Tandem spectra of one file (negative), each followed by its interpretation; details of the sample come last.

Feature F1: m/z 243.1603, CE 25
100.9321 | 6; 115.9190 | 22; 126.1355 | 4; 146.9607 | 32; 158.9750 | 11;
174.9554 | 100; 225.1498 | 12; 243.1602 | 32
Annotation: Ion formula probably C13H23O4-. Much of the strong signal is not assigned to this ion. The spectrum may be mixed. Eluted at 275 s.

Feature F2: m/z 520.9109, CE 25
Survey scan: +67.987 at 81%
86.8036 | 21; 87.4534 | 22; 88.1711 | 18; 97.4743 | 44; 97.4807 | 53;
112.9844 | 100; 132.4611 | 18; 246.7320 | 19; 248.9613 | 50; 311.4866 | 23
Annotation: Reads as inorganic or metal-containing ion. A better scan would help confirm this. Eluted at 275 s.

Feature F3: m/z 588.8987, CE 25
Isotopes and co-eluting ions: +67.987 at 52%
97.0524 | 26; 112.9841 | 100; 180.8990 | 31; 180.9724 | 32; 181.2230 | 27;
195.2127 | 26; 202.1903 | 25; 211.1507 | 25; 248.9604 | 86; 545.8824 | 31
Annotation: Reads as inorganic or metal-containing ion. Eluted at 275 s.

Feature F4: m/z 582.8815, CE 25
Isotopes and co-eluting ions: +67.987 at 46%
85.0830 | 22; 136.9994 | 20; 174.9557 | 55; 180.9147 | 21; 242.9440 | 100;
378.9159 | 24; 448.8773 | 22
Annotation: Reads as inorganic or metal-containing ion. Eluted at 276 s.

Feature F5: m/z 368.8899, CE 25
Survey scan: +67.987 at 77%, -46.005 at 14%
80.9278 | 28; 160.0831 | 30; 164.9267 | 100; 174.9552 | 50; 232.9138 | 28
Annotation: Reads as inorganic or metal-containing ion. Eluted at 276 s.

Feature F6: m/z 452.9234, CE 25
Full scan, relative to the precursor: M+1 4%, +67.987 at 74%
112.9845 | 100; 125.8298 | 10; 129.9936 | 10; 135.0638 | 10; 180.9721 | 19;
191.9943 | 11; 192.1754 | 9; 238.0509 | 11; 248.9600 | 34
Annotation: Reads as inorganic or metal-containing ion. Eluted at 277 s.

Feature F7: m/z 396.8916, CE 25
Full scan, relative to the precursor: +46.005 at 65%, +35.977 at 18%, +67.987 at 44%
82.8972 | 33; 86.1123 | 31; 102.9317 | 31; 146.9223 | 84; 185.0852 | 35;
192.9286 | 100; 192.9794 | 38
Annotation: Reads as inorganic or metal-containing ion. Eluted at 277 s.

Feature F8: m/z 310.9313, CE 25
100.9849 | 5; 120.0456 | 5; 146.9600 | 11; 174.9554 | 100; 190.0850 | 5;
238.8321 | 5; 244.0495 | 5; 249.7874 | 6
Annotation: Reads as inorganic or metal-containing ion. The spectrum may be mixed. Eluted at 277 s.

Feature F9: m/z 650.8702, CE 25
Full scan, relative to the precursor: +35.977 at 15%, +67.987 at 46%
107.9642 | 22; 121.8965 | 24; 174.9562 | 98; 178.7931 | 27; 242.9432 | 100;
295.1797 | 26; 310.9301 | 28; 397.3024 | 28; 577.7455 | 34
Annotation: Reads as inorganic or metal-containing ion. A better scan would help confirm this. Eluted at 277 s.

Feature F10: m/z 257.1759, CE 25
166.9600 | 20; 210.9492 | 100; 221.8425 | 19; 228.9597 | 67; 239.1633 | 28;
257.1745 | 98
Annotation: Ion formula probably C14H25O4-. Much of the strong signal is not assigned to this ion. The spectrum may be mixed. Eluted at 278 s.

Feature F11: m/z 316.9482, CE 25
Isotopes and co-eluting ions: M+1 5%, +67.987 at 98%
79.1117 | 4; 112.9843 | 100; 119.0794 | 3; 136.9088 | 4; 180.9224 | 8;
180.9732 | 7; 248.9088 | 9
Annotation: Reads as inorganic or metal-containing ion. Eluted at 279 s.

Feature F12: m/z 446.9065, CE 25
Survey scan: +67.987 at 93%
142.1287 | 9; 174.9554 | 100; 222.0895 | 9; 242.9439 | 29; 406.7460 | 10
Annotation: Reads as inorganic or metal-containing ion. Eluted at 280 s.

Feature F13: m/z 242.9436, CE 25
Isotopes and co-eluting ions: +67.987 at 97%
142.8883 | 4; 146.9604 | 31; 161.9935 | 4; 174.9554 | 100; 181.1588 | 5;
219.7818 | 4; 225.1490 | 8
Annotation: Reads as inorganic or metal-containing ion. A better scan would help confirm this. Eluted at 280 s.

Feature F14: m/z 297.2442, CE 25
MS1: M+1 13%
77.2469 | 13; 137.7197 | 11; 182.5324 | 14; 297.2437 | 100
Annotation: Ion formula probably C18H33O3-. A better scan would help confirm this. Eluted at 280 s.

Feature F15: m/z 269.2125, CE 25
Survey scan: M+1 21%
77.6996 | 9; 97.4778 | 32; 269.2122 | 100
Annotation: Ion formula C16H29O3-; adduct and structure open. A better scan would help confirm this. Eluted at 281 s.

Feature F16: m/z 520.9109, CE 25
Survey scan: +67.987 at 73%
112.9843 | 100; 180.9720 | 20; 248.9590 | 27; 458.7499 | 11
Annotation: Reads as inorganic or metal-containing ion. Eluted at 282 s.

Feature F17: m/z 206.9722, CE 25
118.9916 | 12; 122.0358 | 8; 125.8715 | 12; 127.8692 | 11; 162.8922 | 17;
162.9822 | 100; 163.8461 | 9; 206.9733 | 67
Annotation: Reads as inorganic or metal-containing ion. Eluted at 283 s.

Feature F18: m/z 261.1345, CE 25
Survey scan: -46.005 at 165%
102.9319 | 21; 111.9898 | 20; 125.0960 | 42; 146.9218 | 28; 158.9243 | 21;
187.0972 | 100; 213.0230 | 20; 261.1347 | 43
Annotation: Ion formula probably C12H21O6-. Eluted at 283 s.

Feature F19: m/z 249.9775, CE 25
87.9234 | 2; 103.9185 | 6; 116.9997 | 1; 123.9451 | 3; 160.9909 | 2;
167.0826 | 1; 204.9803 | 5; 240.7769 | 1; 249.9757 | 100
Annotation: Reads as inorganic or metal-containing ion. Eluted at 283 s.

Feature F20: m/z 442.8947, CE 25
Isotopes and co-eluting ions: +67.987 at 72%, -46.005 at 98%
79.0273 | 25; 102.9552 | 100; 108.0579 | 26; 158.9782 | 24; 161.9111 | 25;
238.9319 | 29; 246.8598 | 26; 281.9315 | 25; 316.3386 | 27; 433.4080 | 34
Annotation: Reads as inorganic or metal-containing ion. Eluted at 284 s.

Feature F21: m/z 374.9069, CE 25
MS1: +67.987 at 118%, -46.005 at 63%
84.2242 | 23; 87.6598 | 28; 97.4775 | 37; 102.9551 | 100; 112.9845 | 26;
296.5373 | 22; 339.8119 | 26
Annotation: Reads as salt cluster ion (C5H5O10ClNa5-). A better scan would help confirm this. Eluted at 284 s.

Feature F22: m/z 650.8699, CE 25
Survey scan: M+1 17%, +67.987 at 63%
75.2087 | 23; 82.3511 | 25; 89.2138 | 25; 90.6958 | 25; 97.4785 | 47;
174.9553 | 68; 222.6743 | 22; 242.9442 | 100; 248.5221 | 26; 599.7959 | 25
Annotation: Reads as inorganic or metal-containing ion. Eluted at 284 s.

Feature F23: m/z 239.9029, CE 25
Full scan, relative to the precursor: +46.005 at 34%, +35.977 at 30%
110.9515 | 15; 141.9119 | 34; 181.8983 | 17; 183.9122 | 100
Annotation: Reads as inorganic or metal-containing ion. Eluted at 285 s.

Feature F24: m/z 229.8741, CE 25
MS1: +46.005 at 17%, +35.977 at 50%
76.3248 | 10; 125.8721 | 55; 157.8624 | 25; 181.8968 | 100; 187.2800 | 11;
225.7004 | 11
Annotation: Reads as inorganic or metal-containing ion. Eluted at 287 s.

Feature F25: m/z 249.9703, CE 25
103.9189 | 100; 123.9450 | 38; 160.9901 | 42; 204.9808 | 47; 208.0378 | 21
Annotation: Reads as inorganic or metal-containing ion. The spectrum may be mixed. Eluted at 288 s.

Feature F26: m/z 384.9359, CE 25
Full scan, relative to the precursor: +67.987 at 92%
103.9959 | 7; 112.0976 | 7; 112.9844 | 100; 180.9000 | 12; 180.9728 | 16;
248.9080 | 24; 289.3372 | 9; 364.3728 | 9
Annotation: Reads as salt cluster ion (C6O6F9Na2-). Eluted at 289 s.

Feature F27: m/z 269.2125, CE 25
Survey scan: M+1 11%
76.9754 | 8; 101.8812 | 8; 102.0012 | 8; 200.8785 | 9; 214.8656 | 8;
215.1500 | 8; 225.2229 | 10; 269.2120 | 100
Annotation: Ion formula probably C16H29O3-. A better scan would help confirm this. Eluted at 289 s.

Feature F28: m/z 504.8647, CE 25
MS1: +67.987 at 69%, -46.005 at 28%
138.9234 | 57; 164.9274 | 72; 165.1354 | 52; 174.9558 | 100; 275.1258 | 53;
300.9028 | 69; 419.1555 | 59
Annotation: Reads as inorganic or metal-containing ion. Eluted at 290 s.

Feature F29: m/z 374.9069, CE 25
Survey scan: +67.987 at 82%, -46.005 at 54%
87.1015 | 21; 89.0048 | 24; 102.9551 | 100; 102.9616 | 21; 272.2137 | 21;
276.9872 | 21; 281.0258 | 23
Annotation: Reads as salt cluster ion (C5H5O10ClNa5-). A better scan would help confirm this. Eluted at 292 s.

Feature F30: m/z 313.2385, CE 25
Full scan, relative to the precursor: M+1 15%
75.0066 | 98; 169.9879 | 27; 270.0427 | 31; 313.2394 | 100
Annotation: Ion formula probably C18H33O4-. Much of the strong signal is not assigned to this ion. Eluted at 292 s.

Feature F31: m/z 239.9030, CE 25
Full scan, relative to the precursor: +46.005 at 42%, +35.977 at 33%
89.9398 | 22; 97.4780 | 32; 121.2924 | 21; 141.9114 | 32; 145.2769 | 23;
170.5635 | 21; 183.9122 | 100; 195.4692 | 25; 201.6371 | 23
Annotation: Reads as inorganic or metal-containing ion. A better scan would help confirm this. Eluted at 293 s.

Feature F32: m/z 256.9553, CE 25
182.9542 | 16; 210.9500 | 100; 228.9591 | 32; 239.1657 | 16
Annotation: Reads as inorganic or metal-containing ion. The spectrum may be mixed. Eluted at 294 s.

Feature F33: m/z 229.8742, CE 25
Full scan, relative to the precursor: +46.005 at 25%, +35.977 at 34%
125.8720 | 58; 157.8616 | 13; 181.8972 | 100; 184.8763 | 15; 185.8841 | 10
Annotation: Reads as inorganic or metal-containing ion. Eluted at 294 s.

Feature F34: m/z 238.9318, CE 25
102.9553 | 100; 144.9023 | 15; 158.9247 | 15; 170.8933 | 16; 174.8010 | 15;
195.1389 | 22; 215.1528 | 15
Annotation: Reads as inorganic or metal-containing ion. The spectrum may be mixed. Eluted at 295 s.

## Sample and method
Species: Homo sapiens
MS platform: Thermo Q Exactive Orbitrap
This injection: a blank or control run
Study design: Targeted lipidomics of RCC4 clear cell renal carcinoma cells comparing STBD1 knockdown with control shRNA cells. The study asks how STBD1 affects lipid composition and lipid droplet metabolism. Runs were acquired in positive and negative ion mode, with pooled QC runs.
This injection: genotype: control shRNA (shNC); material: renal cancer cells; strain: RCC4; extract: methanol-chloroform lipid extraction; method: negative ion mode; medium: DMEM with 10% fetal bovine serum
Project: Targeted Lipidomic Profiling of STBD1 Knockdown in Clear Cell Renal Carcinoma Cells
